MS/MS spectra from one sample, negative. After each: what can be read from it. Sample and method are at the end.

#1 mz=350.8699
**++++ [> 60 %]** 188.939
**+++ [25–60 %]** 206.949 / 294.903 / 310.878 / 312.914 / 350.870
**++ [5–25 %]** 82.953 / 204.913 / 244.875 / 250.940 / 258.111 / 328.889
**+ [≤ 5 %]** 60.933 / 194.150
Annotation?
Reads as inorganic or metal-containing ion. (p = 0.80). Eluted at 1.1 min. Collision energy 35.

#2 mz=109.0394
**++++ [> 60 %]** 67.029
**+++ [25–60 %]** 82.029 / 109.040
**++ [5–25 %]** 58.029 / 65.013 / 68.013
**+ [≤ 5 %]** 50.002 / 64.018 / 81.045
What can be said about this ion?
Losses from the precursor: HCN to 82.029, C2H2O to 67.029. No formula scored well. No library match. Eluted at 1.2 min. Collision energy 35.

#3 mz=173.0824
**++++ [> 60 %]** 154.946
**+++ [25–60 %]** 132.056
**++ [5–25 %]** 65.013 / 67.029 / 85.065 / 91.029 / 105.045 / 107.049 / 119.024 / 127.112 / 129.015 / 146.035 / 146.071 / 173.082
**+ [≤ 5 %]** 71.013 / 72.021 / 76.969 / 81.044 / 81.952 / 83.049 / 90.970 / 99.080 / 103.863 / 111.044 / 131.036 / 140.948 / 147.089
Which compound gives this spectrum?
Tentative composition C8H13O4-. A better scan would help confirm this. Much of the strong signal is not assigned to this ion. The spectrum may be mixed. Eluted at 2.3 min. Collision energy 35.

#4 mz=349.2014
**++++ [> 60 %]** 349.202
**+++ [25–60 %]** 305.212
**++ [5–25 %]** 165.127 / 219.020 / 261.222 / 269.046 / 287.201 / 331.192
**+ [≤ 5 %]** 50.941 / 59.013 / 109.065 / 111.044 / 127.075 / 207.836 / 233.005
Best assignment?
Likely formula C20H30O5 ([M-H]-, ion C20H29O5-). Eluted at 2.4 min. Collision energy 35.

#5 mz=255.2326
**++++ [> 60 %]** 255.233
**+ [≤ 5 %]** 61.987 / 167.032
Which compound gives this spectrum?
Tentative composition C16H31O2-. A better scan would help confirm this. Eluted at 2.4 min. Collision energy 35.

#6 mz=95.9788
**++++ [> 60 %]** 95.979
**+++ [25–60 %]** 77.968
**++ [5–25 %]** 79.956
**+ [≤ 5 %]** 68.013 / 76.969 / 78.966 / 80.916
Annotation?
Reads as inorganic or metal-containing ion. (p = 0.80). Eluted at 3.0 min. Collision energy 35.

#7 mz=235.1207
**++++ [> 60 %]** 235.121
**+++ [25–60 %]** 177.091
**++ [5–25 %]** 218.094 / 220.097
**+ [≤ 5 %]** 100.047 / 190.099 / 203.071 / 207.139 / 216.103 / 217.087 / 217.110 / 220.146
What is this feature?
Losses from the precursor: NH3 to 218.094, H2O to 217.110. Candidate ion formulas, none certain: C11H15N4O2- 0.84. The first would be C11H16N4O2 as [M-H]-. If C11H15N4O2-: fragment formulas: 218.094 C11H12N3O2-, 217.110 C11H13N4O-, 190.099 C10H12N3O-. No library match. Eluted at 3.0 min. Collision energy 35.

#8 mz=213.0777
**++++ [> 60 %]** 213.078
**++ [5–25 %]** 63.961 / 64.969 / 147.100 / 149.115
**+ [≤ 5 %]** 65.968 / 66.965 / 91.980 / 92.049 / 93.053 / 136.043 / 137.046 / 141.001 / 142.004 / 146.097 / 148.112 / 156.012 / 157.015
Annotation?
Losses from the precursor: C4H8 to 157.015. By mass alone: 157.015 C6H5O5-. No formula scored well. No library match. Eluted at 5.1 min. Collision energy 35.

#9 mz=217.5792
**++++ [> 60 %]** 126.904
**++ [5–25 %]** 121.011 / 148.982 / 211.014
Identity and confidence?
Reads as inorganic or metal-containing ion. (p = 0.65). Eluted at 5.4 min. Collision energy 35.

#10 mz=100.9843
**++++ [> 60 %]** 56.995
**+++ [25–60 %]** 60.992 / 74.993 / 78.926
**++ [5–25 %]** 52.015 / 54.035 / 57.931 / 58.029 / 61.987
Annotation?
Losses from the precursor: CO2 to 56.995. No formula scored well. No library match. Eluted at 5.5 min. Collision energy 35.

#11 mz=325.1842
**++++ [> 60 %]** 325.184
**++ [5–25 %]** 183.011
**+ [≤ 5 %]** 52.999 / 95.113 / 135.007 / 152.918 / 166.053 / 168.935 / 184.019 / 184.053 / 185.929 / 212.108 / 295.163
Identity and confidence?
Tentative composition C18H29O3S-. Eluted at 6.0 min. Collision energy 35.

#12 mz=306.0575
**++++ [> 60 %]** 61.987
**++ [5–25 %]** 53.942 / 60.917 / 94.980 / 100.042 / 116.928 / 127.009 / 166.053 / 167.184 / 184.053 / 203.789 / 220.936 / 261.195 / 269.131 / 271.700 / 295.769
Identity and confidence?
Reads as inorganic or metal-containing ion. (p = 0.65). Eluted at 6.1 min. Collision energy 35.

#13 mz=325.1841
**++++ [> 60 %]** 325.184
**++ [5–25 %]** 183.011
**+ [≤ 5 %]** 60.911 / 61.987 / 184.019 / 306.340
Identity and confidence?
Tentative composition C18H29O3S-. Eluted at 6.9 min. Collision energy 35.

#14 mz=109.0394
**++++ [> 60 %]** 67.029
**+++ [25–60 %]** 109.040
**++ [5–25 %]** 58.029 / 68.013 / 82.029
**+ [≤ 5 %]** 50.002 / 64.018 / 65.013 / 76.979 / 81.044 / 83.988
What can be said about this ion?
Losses from the precursor: HCN to 82.029, C2H2O to 67.029. No formula scored well. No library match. Eluted at 7.9 min. Collision energy 35.

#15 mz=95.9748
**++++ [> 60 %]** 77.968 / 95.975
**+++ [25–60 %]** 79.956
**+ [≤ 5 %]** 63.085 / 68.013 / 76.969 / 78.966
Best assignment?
Reads as inorganic or metal-containing ion. (p = 0.80) The spectrum may be mixed. Eluted at 8.0 min. Collision energy 35.

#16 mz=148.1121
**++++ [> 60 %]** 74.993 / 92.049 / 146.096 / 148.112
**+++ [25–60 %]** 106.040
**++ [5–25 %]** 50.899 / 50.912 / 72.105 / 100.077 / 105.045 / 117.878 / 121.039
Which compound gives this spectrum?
Losses from the precursor: C4H8 to 92.049. No formula scored well. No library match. Eluted at 8.6 min. Collision energy 35.

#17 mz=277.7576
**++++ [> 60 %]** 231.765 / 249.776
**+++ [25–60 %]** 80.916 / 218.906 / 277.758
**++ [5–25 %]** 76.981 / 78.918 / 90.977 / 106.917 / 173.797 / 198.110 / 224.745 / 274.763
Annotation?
Reads as inorganic or metal-containing ion. (p = 0.80). Eluted at 8.7 min. Collision energy 35.

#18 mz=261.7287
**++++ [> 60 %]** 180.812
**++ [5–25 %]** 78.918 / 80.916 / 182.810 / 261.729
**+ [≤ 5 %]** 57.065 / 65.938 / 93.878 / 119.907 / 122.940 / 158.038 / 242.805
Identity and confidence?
Reads as inorganic or metal-containing ion. (p = 0.80). Eluted at 9.4 min. Collision energy 35.

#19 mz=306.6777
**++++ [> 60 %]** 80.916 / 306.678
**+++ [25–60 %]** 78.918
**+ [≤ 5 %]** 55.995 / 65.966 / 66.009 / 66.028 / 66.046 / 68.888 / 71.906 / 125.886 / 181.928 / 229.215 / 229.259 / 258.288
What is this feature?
Reads as inorganic or metal-containing ion. (p = 0.65). Eluted at 9.5 min. Collision energy 35.

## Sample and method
MS platform: Q Exactive
Study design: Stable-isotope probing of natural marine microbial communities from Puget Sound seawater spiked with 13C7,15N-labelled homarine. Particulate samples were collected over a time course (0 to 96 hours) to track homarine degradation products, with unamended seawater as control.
Sample metadata: latitude and longitude as deposited: 48.15 N, 123.01 W; method: HILIC negative mode DDA; material: marine particulate matter on filter; time: 12 hours; treatment: 13C7,15N-labelled homarine; setting: Puget Sound seawater, 8 m depth, summer; dose: 90 nM
Title: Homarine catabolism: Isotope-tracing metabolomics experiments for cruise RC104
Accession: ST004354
